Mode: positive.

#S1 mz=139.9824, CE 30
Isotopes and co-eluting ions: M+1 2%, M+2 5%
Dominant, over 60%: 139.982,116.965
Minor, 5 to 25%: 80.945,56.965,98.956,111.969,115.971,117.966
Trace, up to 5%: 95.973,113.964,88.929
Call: Reads as inorganic or metal-containing ion. Estimated probability 0.80. It comes off at 3.0 min.

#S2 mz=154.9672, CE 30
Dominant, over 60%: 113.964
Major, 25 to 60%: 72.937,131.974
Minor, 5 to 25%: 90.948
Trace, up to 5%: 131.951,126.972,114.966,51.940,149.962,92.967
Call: Reads as inorganic or metal-containing ion. Estimated probability 0.80. The spectrum may be mixed. It comes off at 3.0 min.

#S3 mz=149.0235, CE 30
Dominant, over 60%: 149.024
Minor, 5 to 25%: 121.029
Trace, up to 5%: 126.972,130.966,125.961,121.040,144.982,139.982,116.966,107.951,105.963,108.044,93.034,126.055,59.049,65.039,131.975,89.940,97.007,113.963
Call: Ion formula C8H5O3+; adduct and structure open. Possibly formed in the source. The spectrum may be mixed. It comes off at 3.0 min.

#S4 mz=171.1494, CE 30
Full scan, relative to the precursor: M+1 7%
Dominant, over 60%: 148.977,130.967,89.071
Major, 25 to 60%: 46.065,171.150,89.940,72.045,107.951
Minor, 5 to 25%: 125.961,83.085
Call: Ion formula probably C9H19N2O+. Much of the strong signal is not assigned to this ion. It comes off at 3.0 min.

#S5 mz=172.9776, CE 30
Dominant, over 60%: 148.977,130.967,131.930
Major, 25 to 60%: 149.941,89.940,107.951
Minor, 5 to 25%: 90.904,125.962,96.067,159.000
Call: Reads as inorganic or metal-containing ion. Estimated probability 0.80. The spectrum may be mixed. It comes off at 3.0 min.

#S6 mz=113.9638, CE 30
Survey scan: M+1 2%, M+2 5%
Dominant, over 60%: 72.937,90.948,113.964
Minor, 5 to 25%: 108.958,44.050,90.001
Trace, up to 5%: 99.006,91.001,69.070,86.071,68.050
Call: Probably not a sample metabolite as such: iron adduct ion, FeC2H4NO+. Estimated probability 0.97. It comes off at 3.0 min.

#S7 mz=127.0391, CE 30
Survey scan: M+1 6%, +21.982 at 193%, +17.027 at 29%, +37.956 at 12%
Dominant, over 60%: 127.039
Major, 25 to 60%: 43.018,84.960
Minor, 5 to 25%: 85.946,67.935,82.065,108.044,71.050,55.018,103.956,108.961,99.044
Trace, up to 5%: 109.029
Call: Ion formula C6H7O3+; adduct and structure open. It comes off at 3.0 min.

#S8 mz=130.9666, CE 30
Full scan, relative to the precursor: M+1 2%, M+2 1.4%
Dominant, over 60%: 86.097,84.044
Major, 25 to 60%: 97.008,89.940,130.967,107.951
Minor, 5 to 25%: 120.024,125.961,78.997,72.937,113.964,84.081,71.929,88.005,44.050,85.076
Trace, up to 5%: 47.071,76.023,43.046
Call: Not annotated. It comes off at 3.0 min.

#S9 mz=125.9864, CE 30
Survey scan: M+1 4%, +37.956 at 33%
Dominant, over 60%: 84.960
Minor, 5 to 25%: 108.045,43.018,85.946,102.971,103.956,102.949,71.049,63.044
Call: Reads as inorganic or metal-containing ion. Estimated probability 0.80. It comes off at 3.0 min.

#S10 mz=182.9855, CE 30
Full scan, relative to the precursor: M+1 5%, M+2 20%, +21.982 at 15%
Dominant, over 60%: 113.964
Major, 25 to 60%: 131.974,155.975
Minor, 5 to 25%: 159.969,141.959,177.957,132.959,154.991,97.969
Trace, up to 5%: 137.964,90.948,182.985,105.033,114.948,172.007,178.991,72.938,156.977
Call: Reads as inorganic or metal-containing ion. Estimated probability 0.80. It comes off at 3.0 min.

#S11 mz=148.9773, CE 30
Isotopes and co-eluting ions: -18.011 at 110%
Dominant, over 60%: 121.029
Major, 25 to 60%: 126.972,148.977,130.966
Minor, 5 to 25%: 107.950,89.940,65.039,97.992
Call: Probably not a sample metabolite as such: iron adduct ion, FeC3H6N2Na+. Estimated probability 0.95. It comes off at 3.0 min.

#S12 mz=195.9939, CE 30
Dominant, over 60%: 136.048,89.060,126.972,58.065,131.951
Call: Reads as inorganic or metal-containing ion. This scan alone may not settle the call. Estimated probability 0.78. It comes off at 3.0 min.

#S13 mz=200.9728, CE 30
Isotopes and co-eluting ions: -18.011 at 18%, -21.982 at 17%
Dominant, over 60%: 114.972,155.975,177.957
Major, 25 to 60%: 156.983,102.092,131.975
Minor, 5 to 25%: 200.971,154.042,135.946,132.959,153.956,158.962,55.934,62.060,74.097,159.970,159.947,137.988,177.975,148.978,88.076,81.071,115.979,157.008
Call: Reads as inorganic or metal-containing ion. Estimated probability 0.80. It comes off at 3.0 min.

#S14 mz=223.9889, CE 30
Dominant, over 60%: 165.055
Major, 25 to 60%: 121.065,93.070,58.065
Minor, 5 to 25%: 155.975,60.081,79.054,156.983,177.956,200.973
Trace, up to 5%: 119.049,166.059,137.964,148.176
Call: Unassigned. The spectrum may be mixed. It comes off at 3.0 min.

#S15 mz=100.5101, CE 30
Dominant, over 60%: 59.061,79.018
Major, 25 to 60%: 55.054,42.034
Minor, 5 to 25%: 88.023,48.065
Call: Not annotated. It comes off at 3.0 min.

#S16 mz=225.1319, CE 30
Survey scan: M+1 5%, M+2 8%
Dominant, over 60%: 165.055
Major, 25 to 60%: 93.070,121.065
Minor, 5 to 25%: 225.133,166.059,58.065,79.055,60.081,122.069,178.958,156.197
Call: Ion formula C12H18NO3+; adduct and structure open. What was isolated is the M+1 isotope of that ion. Estimated probability 0.98. It comes off at 3.0 min.

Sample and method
Instrument: Thermo Orbitrap Exploris 120
Study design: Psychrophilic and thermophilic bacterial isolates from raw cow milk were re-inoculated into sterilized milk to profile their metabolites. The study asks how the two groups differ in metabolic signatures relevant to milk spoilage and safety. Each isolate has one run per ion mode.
This injection: treatment: psychrophilic isolate inoculated, 6.5 C for 10 days; material: sterilized milk culture; group: psychrophile; method: positive ion mode; strain: isolate D73
Project: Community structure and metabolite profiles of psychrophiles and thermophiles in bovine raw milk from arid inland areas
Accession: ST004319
